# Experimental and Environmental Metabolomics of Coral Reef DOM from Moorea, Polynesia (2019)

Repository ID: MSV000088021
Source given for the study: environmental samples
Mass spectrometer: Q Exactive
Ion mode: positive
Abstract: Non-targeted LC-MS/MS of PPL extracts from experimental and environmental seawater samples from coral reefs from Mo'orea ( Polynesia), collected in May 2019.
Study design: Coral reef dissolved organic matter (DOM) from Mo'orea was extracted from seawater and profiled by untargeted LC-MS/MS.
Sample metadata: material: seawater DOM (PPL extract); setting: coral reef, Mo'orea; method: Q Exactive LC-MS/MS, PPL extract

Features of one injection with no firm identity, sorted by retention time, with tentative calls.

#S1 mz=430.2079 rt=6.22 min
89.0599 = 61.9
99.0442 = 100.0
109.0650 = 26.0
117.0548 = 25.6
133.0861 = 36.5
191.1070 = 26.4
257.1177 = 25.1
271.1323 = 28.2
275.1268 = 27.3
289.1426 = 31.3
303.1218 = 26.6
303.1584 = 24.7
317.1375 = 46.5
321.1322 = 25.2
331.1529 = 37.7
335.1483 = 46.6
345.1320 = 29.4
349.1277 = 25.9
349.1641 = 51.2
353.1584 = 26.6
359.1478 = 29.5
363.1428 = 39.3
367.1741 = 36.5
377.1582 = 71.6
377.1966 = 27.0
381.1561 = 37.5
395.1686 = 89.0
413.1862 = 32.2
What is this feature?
Ion C20H32NO9+, likely [M+NH4]+ of C20H28O9; structure open.

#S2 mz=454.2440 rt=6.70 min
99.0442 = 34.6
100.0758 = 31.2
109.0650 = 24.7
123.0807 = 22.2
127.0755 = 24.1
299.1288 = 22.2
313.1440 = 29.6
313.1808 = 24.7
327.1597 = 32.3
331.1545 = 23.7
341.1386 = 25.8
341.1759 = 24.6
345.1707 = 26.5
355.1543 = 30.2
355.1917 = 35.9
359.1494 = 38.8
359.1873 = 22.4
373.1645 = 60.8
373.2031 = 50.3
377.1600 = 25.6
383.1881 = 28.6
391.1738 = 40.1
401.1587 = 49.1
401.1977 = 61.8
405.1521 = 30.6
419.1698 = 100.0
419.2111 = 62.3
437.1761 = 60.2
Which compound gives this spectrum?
The ion is C23H36NO8+. (p = 1.00).
Peak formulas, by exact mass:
- 99.0442: C5H7O2+
- 109.0650: C7H9O+
- 123.0807: C8H11O+
- 127.0755: C7H11O2+
- 313.1808: C20H25O3+ (loss of C3H11NO5)
- 327.1597: C20H23O4+ (loss of C3H13NO4)
- 341.1386: C20H21O5+ (loss of C3H15NO3)
- 341.1759: C21H25O4+ (loss of C2H11NO4)
- 345.1707: C20H25O5+ (loss of C3H11NO3)
- 355.1543: C21H23O5+ (loss of C2H13NO3)
- 355.1917: C22H27O4+ (loss of CH9NO4)
- 359.1494: C20H23O6+ (loss of C3H13NO2)
- 373.1645: C21H25O6+ (loss of C2H11NO2)
- 377.1600: C20H25O7+ (loss of C3H11NO)
- 401.1977: C23H29O6+ (loss of 2 H2O + NH3)

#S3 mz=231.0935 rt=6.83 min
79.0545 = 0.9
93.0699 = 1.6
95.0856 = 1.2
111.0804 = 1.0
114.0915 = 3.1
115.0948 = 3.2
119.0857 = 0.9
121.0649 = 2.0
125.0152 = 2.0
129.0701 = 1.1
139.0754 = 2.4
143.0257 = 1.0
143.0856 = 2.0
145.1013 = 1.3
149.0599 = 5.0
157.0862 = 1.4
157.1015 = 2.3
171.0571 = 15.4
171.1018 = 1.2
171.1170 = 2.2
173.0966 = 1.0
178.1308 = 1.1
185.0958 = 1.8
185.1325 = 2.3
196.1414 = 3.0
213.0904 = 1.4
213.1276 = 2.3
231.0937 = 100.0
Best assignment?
Tentative composition C14H16OP+. This scan alone may not settle the call.

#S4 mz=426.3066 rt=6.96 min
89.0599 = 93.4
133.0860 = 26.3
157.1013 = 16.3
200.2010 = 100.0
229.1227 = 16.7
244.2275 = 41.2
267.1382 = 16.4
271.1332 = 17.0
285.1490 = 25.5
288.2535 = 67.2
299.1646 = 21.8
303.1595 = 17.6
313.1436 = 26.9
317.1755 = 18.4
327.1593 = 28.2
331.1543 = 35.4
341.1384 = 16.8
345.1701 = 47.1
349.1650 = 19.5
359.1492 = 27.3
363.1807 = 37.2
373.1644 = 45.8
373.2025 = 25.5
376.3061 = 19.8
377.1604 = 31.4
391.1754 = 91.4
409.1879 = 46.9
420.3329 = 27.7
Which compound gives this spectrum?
Tentative composition C20H44NO8+. Some main peaks are unassigned, so the spectrum may be mixed.

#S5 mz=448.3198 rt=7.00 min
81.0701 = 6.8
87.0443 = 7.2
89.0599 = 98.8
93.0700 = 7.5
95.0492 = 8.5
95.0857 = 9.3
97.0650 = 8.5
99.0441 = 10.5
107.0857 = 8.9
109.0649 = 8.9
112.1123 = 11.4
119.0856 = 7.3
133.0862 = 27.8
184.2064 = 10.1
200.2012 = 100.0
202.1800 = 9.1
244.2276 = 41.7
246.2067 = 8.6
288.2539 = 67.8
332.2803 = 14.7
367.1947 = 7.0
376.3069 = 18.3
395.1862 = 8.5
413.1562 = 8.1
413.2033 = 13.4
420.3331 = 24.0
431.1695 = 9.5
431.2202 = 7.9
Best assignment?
Low-mass fragments fit 133.0862 C6H13O3+, 119.0856 C9H11+, 112.1123 C7H14N+, 109.0649 C7H9O+, 107.0857 C8H11+, 99.0441 C5H7O2+, 97.0650 C6H9O+, 95.0857 C7H11+, 95.0492 C6H7O+, 93.0700 C7H9+, 89.0599 C4H9O2+, 87.0443 C4H7O2+, 81.0701 C6H9+. Often a marker: 133.0862 (polyethylene glycol unit), 89.0599 (polyethylene glycol unit); isomers are possible.

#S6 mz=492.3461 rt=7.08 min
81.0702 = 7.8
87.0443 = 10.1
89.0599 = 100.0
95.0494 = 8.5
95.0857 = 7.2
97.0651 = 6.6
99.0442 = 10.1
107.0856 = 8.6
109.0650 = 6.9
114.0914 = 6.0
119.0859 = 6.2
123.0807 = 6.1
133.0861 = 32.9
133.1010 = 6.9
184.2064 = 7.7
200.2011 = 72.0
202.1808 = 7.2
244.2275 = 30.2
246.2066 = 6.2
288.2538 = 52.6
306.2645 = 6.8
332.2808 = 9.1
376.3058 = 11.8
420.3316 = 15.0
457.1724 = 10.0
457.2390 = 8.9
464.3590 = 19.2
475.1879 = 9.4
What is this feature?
Candidate ion formulas, none certain: C25H51NO6P+ 0.20. Low-mass fragments fit 133.1010 C10H13+, 133.0861 C6H13O3+, 123.0807 C8H11O+, 119.0859 C9H11+, 114.0914 C6H12NO+, 109.0650 C7H9O+, 107.0856 C8H11+, 99.0442 C5H7O2+, 97.0651 C6H9O+, 95.0857 C7H11+, 95.0494 C6H7O+, 89.0599 C4H9O2+, 87.0443 C4H7O2+, 81.0702 C6H9+. Often a marker: 133.0861 (polyethylene glycol unit), 89.0599 (polyethylene glycol unit); isomers are possible.

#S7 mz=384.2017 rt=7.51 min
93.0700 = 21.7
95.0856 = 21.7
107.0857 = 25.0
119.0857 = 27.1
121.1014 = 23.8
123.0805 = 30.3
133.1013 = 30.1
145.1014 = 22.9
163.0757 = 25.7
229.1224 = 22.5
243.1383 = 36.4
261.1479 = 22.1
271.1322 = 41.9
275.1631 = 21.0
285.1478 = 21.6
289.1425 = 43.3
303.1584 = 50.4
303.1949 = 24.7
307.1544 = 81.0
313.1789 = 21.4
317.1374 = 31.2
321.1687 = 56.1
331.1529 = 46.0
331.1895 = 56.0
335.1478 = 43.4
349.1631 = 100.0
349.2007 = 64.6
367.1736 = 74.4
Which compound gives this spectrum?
Ion C19H30NO7+, likely [M+NH4]+ of C19H26O7; structure open.

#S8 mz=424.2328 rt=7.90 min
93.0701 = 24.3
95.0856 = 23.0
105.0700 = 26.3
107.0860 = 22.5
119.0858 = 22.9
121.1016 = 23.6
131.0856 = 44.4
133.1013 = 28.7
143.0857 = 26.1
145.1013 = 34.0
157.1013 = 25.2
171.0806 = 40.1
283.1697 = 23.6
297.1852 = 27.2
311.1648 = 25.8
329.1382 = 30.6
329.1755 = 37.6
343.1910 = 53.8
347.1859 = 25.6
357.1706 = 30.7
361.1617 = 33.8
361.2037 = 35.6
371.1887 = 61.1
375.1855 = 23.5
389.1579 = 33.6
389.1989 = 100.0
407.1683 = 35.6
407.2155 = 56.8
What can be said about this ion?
The ion is C22H34NO7+. (p = 0.99).
Peak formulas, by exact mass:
- 93.0701: C7H9+
- 95.0856: C7H11+
- 105.0700: C8H9+
- 107.0860: C8H11+
- 119.0858: C9H11+
- 121.1016: C9H13+
- 131.0856: C10H11+
- 133.1013: C10H13+
- 143.0857: C11H11+
- 145.1013: C11H13+
- 157.1013: C12H13+
- 171.0806: C12H11O+
- 283.1697: C19H23O2+ (loss of C3H11NO5)
- 297.1852: C20H25O2+ (loss of C2H9NO5)
- 311.1648: C20H23O3+ (loss of C2H11NO4)
- 329.1382: C19H21O5+ (loss of C3H13NO2)
- 329.1755: C20H25O4+ (loss of C2H9NO3)
- 343.1910: C21H27O4+ (loss of CH7NO3)
- 347.1859: C20H27O5+ (loss of C2H7NO2)
- 357.1706: C21H25O5+ (loss of CH9NO2)

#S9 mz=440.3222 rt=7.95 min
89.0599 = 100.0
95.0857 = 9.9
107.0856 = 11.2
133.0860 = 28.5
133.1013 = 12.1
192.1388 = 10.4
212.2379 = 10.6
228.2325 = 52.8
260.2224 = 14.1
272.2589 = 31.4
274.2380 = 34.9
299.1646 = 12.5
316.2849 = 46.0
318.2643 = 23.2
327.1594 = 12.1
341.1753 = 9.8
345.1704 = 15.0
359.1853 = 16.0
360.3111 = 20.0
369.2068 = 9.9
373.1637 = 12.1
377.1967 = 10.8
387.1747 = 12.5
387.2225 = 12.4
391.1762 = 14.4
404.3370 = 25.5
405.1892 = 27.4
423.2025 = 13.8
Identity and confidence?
The ion is C21H46NO8+. This scan alone may not settle the call. (p = 0.96).
Peak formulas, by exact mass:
- 89.0599: C4H9O2+
- 95.0857: C7H11+
- 107.0856: C8H11+
- 133.0860: C6H13O3+
- 133.1013: C10H13+
- 192.1388: C12H18NO+
- 212.2379: C14H30N+
- 228.2325: C14H30NO+
- 260.2224: C14H30NO3+ (loss of C7H16O5)
- 272.2589: C16H34NO2+ (loss of C5H12O6)
- 274.2380: C15H32NO3+ (loss of C6H14O5)
- 316.2849: C18H38NO3+ (loss of C3H8O5)
- 318.2643: C17H36NO4+ (loss of C4H10O4)
- 360.3111: C20H42NO4+ (loss of CH4O4)

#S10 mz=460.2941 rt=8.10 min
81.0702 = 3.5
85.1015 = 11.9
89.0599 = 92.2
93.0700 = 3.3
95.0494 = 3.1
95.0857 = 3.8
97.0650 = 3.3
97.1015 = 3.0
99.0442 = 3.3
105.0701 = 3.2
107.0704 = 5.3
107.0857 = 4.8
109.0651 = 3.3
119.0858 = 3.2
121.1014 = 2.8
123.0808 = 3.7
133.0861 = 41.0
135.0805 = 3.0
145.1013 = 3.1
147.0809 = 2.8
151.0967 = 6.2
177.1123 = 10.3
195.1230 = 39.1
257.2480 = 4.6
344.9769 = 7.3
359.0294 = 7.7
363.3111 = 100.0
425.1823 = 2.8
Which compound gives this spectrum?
[M+NH4]+ of C20H42O8S; probably CCCCCCCCCCCCOCCOCCOCCOCCOS(=O)(=O)O or a near isomer. (p = 0.73).
Peak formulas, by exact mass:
- 85.1015: C6H13+
- 89.0599: C4H9O2+
- 107.0704: C4H11O3+
- 107.0857: C8H11+
- 133.0861: C6H13O3+
- 151.0967: C6H15O4+
- 177.1123: C8H17O4+
- 195.1230: C8H19O5+
- 257.2480: C16H33O2+
- 363.3111: C20H43O5+ (loss of H3NO3S)
Candidates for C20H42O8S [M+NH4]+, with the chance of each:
- CCCCCCCCCCCCOCCOCCOCCOCCOS(=O)(=O)O: 0.73
- something else: 0.27

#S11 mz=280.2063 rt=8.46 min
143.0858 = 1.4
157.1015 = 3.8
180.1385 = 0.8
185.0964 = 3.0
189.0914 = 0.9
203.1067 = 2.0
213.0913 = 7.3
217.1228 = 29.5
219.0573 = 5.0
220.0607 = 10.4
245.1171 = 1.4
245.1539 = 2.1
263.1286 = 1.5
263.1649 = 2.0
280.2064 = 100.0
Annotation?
Tentative composition C20H26N+. This scan alone may not settle the call.

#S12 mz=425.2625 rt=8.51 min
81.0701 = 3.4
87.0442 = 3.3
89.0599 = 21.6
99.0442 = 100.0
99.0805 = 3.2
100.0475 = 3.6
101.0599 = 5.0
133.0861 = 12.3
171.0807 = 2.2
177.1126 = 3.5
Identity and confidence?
Low-mass fragments fit 133.0861 C6H13O3+, 99.0442 C5H7O2+, 89.0599 C4H9O2+. Often a marker: 89.0599 (polyethylene glycol unit); isomers are possible.

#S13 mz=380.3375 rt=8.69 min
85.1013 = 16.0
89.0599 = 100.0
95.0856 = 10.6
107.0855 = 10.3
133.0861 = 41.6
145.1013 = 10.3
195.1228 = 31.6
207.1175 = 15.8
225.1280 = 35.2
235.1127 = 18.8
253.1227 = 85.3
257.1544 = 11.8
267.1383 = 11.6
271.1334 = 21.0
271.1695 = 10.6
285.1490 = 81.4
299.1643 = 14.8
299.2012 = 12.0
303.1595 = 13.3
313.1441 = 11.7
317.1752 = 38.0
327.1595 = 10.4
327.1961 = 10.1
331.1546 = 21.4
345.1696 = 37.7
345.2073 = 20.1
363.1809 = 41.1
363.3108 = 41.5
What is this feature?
[M+NH4]+ of C20H42O5; probably 3,6,9,12-Tetraoxatetracosan-1-ol, CCCCCCCCCCCCOCCOCCOCCOCCO or a near isomer. Some main peaks are unassigned, so the spectrum may be mixed.

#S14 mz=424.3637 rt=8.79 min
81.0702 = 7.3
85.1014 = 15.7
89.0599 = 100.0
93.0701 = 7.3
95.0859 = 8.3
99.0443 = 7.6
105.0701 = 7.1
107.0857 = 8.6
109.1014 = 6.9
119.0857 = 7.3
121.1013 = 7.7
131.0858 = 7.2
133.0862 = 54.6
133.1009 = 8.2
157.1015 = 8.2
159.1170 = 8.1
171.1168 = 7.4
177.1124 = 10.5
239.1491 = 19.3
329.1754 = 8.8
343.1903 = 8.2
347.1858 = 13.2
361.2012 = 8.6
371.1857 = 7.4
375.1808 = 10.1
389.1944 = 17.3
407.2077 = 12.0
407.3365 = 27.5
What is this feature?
[M+NH4]+ of C22H46O6; probably Laureth-5, CCCCCCCCCCCCOCCOCCOCCOCCOCCO or a near isomer. (p = 0.72).
Peak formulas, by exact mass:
- 81.0702: C6H9+
- 85.1014: C6H13+
- 93.0701: C7H9+
- 95.0859: C7H11+
- 99.0443: C5H7O2+
- 105.0701: C8H9+
- 107.0857: C8H11+
- 109.1014: C8H13+
- 119.0857: C9H11+
- 121.1013: C9H13+
- 131.0858: C10H11+
- 133.1009: C10H13+
- 157.1015: C12H13+
- 159.1170: C12H15+
- 171.1168: C13H15+
- 239.1491: C10H23O6+ (loss of C12H27N)
- 407.3365: C22H47O6+ (loss of NH3)
Candidates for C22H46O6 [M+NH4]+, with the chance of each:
- Laureth-5, CCCCCCCCCCCCOCCOCCOCCOCCOCCO: 0.72
- something else: 0.28

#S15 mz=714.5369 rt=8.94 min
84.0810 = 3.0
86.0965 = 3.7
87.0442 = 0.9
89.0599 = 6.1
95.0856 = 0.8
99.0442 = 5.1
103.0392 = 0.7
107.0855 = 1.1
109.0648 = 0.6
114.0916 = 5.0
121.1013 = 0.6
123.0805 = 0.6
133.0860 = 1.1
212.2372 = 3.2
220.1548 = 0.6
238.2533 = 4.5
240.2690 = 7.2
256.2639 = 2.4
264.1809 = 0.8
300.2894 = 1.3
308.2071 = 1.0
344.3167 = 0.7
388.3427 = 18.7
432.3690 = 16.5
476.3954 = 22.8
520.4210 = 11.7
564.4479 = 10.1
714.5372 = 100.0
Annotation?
Tentative composition C36H76NO12+. (p = 0.61).
Peak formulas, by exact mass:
- 84.0810: C5H10N+
- 86.0965: C5H12N+
- 87.0442: C4H7O2+
- 89.0599: C4H9O2+
- 99.0442: C5H7O2+
- 107.0855: C8H11+
- 114.0916: C6H12NO+
- 133.0860: C6H13O3+
- 212.2372: C14H30N+
- 238.2533: C16H32N+
- 240.2690: C16H34N+
- 256.2639: C16H34NO+
- 300.2894: C18H38NO2+
- 308.2071: C14H30NO6+
- 388.3427: C22H46NO4+
- 432.3690: C24H50NO5+
- 476.3954: C26H54NO6+
- 520.4210: C28H58NO7+ (loss of C8H18O5)
- 564.4479: C30H62NO8+ (loss of C6H14O4)
- 714.5372: precursor
Candidates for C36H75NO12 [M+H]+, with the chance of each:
- CCCCCCCCCCCCN(CCOCCOCCOCCOCCOCCO)CCOCCOCCOCCOCCOCCO (in silico): 0.16
- something else: 0.84

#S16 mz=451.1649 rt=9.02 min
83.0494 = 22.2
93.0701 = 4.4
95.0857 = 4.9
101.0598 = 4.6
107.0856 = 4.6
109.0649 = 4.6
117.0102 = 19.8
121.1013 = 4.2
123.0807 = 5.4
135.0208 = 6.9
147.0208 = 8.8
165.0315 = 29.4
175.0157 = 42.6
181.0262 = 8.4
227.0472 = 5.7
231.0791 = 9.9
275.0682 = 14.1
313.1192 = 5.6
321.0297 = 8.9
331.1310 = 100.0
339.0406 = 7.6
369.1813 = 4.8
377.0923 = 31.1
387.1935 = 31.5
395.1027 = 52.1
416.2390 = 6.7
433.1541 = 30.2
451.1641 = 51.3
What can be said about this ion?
Tentative composition C19H33O8P2+. (p = 0.61).
Peak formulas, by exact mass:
- 83.0494: C5H7O+
- 93.0701: C7H9+
- 95.0857: C7H11+
- 101.0598: C5H9O2+
- 107.0856: C8H11+
- 109.0649: C7H9O+
- 121.1013: C9H13+
- 123.0807: C8H11O+
- 135.0208: C4H8O3P+
- 147.0208: C5H8O3P+
- 165.0315: C5H10O4P+
- 175.0157: C6H8O4P+
- 181.0262: C5H10O5P+
- 227.0472: C10H12O4P+
- 231.0791: C10H16O4P+
- 321.0297: C11H15O7P2+ (loss of C8H18O)
- 339.0406: C11H17O8P2+ (loss of C8H16)
- 377.0923: C15H23O7P2+ (loss of C4H10O)
- 395.1027: C15H25O8P2+ (loss of C4H8)
- 433.1541: C19H31O7P2+ (loss of H2O)
- 451.1641: precursor

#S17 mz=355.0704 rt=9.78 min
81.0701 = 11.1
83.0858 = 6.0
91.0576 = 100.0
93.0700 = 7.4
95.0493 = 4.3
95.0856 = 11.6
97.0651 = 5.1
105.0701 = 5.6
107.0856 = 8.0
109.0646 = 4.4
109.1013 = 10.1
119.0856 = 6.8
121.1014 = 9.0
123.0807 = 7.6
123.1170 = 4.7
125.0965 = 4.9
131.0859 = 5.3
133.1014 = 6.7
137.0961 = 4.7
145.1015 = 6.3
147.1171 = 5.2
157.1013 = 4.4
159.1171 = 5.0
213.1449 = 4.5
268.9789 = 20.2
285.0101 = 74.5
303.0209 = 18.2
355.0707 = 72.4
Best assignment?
Low-mass fragments fit 147.1171 C11H15+, 145.1015 C11H13+, 133.1014 C10H13+, 131.0859 C10H11+, 123.0807 C8H11O+, 121.1014 C9H13+, 119.0856 C9H11+, 109.1013 C8H13+, 107.0856 C8H11+, 105.0701 C8H9+, 97.0651 C6H9O+, 95.0856 C7H11+, 93.0700 C7H9+, 83.0858 C6H11+, 81.0701 C6H9+.

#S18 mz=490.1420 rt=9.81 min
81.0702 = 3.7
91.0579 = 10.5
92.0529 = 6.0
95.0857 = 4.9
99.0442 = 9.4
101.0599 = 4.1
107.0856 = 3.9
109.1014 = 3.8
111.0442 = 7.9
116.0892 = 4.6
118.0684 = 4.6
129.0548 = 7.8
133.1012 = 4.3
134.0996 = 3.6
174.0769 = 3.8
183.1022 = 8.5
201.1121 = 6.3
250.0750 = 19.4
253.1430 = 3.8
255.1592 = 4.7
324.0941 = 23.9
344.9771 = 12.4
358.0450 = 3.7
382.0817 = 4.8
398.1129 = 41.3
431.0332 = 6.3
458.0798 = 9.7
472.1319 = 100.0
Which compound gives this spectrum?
Neutral losses: H2O to 472.1319. Low-mass fragments fit 129.0548 C6H9O3+, 111.0442 C6H7O2+, 99.0442 C5H7O2+.

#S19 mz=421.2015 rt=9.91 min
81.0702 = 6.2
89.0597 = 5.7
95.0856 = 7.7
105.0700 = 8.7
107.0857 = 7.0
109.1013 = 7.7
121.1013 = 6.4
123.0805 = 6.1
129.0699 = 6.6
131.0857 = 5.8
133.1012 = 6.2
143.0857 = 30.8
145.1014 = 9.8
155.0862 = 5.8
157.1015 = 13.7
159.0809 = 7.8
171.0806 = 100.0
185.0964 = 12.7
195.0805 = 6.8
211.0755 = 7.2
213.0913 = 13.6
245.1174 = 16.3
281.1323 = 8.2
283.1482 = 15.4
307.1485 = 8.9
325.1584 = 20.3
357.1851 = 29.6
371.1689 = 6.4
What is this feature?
Ion C26H29O5+, likely [M+H]+ of C26H28O5; structure open. (p = 0.86).
Peak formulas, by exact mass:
- 81.0702: C6H9+
- 95.0856: C7H11+
- 105.0700: C8H9+
- 107.0857: C8H11+
- 109.1013: C8H13+
- 121.1013: C9H13+
- 123.0805: C8H11O+
- 129.0699: C10H9+
- 131.0857: C10H11+
- 133.1012: C10H13+
- 143.0857: C11H11+
- 145.1014: C11H13+
- 155.0862: C12H11+
- 157.1015: C12H13+
- 159.0809: C11H11O+
- 171.0806: C12H11O+
- 185.0964: C13H13O+
- 195.0805: C14H11O+
- 211.0755: C14H11O2+
- 213.0913: C14H13O2+
- 245.1174: C15H17O3+ (loss of C11H12O2)
- 283.1482: C22H19+ (loss of C4H10O5)
- 307.1485: C24H19+ (loss of C2H10O5)
- 325.1584: C24H21O+ (loss of C2H8O4)
- 357.1851: C25H25O2+ (loss of CH2O2 + H2O)
